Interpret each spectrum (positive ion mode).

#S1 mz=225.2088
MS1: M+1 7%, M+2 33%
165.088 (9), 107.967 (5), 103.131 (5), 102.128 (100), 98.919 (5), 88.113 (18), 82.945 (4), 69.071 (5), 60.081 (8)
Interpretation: Fragments with one fitting formula: 102.128 C6H16N+, 88.113 C5H14N+, 60.081 C3H10N+. No confident formula. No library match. Eluted at 441 s. Energy setting: 40.

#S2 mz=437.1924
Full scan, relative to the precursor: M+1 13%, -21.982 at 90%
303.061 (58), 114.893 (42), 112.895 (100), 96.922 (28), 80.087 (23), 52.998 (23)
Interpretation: The ion is C24H30NaO6+. This ion alone may not settle the call. Eluted at 441 s. Energy setting: 40.

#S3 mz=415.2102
397.277 (6), 205.143 (11, C10H21O4+), 165.088 (4), 147.101 (24, C7H15O3+), 120.089 (7), 119.086 (100, C9H11+), 96.922 (5), 91.055 (4, C7H7+), 89.060 (48), 87.044 (4, C4H7O2+), 59.050 (16, C3H7O+)
Interpretation: Ion formula probably C24H31O6+. Estimated probability 0.66. The spectrum may be mixed. Eluted at 441 s. Energy setting: 40.

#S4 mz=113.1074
113.107 (100, precursor), 97.064 (2), 96.081 (5, C6H10N+), 91.057 (3), 84.080 (4, C5H10N+), 84.071 (1), 79.055 (8), 73.047 (4), 72.081 (2, C4H10N+), 72.055 (1), 72.045 (1), 71.086 (1, C5H11+), 70.065 (2, C4H8N+), 69.070 (7, C5H9+), 69.045 (3, C3H5N2+), 68.049 (2, C4H6N+), 58.066 (2, C3H8N+), 56.050 (3, C3H6N+)
Interpretation: Ion C6H13N2+, likely [M+H]+ of C6H12N2; structure open. Estimated probability 0.82. The spectrum may be mixed. Eluted at 441 s. Energy setting: 40.

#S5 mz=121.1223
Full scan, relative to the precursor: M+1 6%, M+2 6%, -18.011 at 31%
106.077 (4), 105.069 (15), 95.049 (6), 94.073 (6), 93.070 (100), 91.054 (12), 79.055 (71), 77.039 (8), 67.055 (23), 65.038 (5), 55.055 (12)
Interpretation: No confident formula. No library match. Eluted at 441 s. Energy setting: 40.

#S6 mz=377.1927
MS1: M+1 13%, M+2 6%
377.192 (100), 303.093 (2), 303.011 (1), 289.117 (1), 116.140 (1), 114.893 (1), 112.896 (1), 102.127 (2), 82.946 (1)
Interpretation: The ion is C16H34KO7+. This ion alone may not settle the call. Eluted at 441 s. Energy setting: 40.

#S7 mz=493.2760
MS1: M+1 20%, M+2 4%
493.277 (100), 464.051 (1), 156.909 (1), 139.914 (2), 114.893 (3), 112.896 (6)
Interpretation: The ion is C22H46KO9+. This ion alone may not settle the call. Eluted at 441 s. Energy setting: 40.

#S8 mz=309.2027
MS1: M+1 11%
309.203 (51, precursor), 293.283 (14), 275.272 (11), 251.162 (9, C13H24NaO3+), 237.146 (6, C12H22NaO3+), 193.119 (65, C10H18NaO2+), 180.107 (6), 179.104 (100, C9H16NaO2+), 177.088 (46, C9H14NaO2+), 165.087 (7), 109.102 (6, C8H13+), 97.101 (12, C7H13+), 96.056 (15), 95.086 (10, C7H11+), 83.086 (15, C6H11+), 81.070 (8, C6H9+), 80.948 (6), 71.086 (8, C5H11+), 71.061 (6), 69.070 (25, C5H9+), 57.070 (14, C4H9+), 55.055 (13, C4H7+)
Interpretation: Ion formula probably C16H30NaO4+. This spectrum alone may not be enough to confirm it. Estimated probability 0.74. Eluted at 441 s. Energy setting: 40.

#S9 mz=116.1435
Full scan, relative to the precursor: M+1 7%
116.143 (81, precursor), 75.100 (4), 74.097 (100, C4H12N+), 70.066 (4)
Interpretation: Ion C7H18N+, likely [M+H]+ of C7H17N; structure open. Likely class: Organonitrogen compounds. Estimated probability 0.89. Eluted at 441 s. Energy setting: 40.
Chance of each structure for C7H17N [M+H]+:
Butylisopropylamine, CCCCNC(C)C 17%
methanidyl(dipropyl)azanium, [CH2-][NH+](CCC)CCC 3%
not listed 80%

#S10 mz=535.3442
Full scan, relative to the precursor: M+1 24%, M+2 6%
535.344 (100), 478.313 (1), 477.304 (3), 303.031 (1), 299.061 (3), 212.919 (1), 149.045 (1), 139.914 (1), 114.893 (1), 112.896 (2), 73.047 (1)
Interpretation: Likely siloxane background ion. A better scan would help confirm this. Estimated probability 0.93. Eluted at 441 s. Energy setting: 40.

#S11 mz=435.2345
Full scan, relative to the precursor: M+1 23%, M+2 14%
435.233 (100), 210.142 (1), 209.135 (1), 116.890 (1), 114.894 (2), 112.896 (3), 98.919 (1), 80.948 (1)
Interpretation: Ion formula probably C19H40KO8+. This ion alone may not settle the call. Eluted at 441 s. Energy setting: 40.

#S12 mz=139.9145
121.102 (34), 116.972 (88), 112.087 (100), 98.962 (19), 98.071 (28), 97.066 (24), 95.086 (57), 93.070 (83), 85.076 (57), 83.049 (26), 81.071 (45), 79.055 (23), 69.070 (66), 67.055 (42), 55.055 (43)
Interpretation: No confident formula. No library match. Eluted at 442 s. Energy setting: 40.

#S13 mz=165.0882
165.088 (100, precursor), 138.077 (9, C5H8N5+), 136.061 (7, C5H6N5+), 124.062 (3), 123.067 (6, C5H7N4+), 120.081 (14), 111.067 (7, C4H7N4+), 109.051 (3, C4H5N4+), 98.072 (11, C4H8N3+), 97.051 (3), 95.086 (3), 94.040 (5, C4H4N3+), 84.056 (2, C3H6N3+), 82.040 (8, C3H4N3+), 81.070 (3), 80.948 (30), 72.056 (4), 69.045 (14, C3H5N2+), 68.025 (7), 67.054 (4), 57.045 (4, C2H5N2+), 56.050 (3, C3H6N+)
Interpretation: Ion formula probably C6H9N6+. This spectrum alone may not be enough to confirm it. Estimated probability 0.83. Eluted at 442 s. Energy setting: 40.

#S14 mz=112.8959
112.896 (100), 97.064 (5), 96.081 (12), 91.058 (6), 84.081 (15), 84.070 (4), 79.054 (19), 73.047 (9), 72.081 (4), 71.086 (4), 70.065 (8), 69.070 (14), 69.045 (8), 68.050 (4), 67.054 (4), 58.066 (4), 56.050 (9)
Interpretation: No confident formula. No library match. Eluted at 442 s. Energy setting: 40.

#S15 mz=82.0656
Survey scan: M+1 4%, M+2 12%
80.058 (6), 55.055 (100, C4H7+)
Interpretation: Ion formula probably C5H8N+. Estimated probability 0.64. Eluted at 442 s. Energy setting: 40.

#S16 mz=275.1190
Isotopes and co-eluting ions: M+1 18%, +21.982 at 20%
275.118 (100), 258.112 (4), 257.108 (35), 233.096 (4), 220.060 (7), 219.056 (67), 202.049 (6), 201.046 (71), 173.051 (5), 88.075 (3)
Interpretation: Precursor loses H2O to 257.108, C4H8 to 219.056. No confident formula. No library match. Eluted at 442 s. Energy setting: 40.

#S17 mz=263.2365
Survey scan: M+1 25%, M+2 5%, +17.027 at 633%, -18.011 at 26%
263.236 (100, precursor), 245.226 (16, C18H29+), 161.132 (6, C12H17+), 149.132 (5, C11H17+), 147.116 (6), 137.132 (6, C10H17+), 133.101 (7, C10H13+), 123.117 (12, C9H15+), 121.101 (8, C9H13+), 119.085 (6, C9H11+), 109.101 (28, C8H13+), 107.085 (7, C8H11+), 95.086 (52, C7H11+), 93.070 (11, C7H9+), 91.054 (6, C7H7+), 83.086 (5, C6H11+), 81.070 (59, C6H9+), 79.055 (10, C6H7+), 69.071 (9, C5H9+), 67.055 (50, C5H7+), 57.070 (6, C4H9+), 55.055 (9, C4H7+)
Interpretation: The ion is C18H31O+. Likely class: Fatty Acyls. Estimated probability 1.00. Eluted at 442 s. Energy setting: 40.

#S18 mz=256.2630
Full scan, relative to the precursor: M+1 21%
256.263 (100, precursor), 219.058 (1), 201.048 (1), 139.914 (1), 130.123 (1, C7H16NO+), 116.107 (2, C6H14NO+), 114.893 (1), 112.895 (2), 102.091 (6, C5H12NO+), 100.076 (1, C5H10NO+), 88.076 (12, C4H10NO+), 85.101 (1, C6H13+), 83.086 (1, C6H11+), 82.945 (1), 80.948 (2), 74.061 (3, C3H8NO+), 71.086 (3, C5H11+), 71.049 (1, C4H7O+), 69.071 (1, C5H9+), 57.070 (8, C4H9+), 55.055 (1, C4H7+)
Interpretation: [M+H]+ of C16H33NO; probably Palmitamide, CCCCCCCCCCCCCCCC(N)=O or a near isomer. Estimated probability 0.86. Eluted at 442 s. Energy setting: 40.
Chance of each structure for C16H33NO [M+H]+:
Palmitamide, CCCCCCCCCCCCCCCC(N)=O 86%
not listed 14%

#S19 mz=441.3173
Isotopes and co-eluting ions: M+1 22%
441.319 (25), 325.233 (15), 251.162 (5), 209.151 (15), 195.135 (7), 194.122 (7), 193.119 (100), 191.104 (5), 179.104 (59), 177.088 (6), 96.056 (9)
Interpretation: Fragments with one fitting formula: 96.056 C4H6N3+. Ranked ion formulas (unconfirmed): C21H41N6O4+ (72% of fragment height). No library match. Eluted at 442 s. Energy setting: 40.

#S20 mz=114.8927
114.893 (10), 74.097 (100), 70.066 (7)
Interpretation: No confident formula. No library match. Eluted at 443 s. Energy setting: 40.

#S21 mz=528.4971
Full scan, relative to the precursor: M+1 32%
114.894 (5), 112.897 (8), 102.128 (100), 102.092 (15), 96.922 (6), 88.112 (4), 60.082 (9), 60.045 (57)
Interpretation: Fragments with one fitting formula: 102.128 C6H16N+, 102.092 C5H12NO+, 60.045 C2H6NO+. Ranked ion formulas (unconfirmed): C32H66NO4+ (66% of fragment height). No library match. Eluted at 443 s. Energy setting: 40.

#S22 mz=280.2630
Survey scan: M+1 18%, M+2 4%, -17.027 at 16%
280.263 (100, precursor), 264.239 (8), 263.236 (60, C18H31O+), 245.226 (35, C18H29+), 161.132 (8), 149.132 (8), 135.117 (9, C10H15+), 133.101 (9, C10H13+), 123.117 (12, C9H15+), 121.101 (10, C9H13+), 109.101 (26, C8H13+), 107.086 (11, C8H11+), 105.070 (7, C8H9+), 97.101 (19, C7H13+), 95.086 (42, C7H11+), 93.070 (12, C7H9+), 83.086 (29, C6H11+), 81.070 (42, C6H9+), 69.070 (40, C5H9+), 67.055 (29, C5H7+), 57.070 (13, C4H9+), 55.055 (35, C4H7+)
Interpretation: A weak lead: FA 18:2 amide, C18H33NO, [M+H]+. Estimated probability 0.66. Eluted at 443 s. Energy setting: 40.

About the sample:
Organism: Homo sapiens
Instrument: Thermo Q Exactive HF-X Orbitrap
Strain: SNU-668 Erastin-resistant
Genotype: non-targeting control shRNA
Material: gastric cancer cells
Method: positive ion mode
Sample metadata: sample source: NC3; chromatography: Reversed phase; ACQUITY UPLC HSS T3 (100 x 2.1 mm, 1.8 µm)
Project: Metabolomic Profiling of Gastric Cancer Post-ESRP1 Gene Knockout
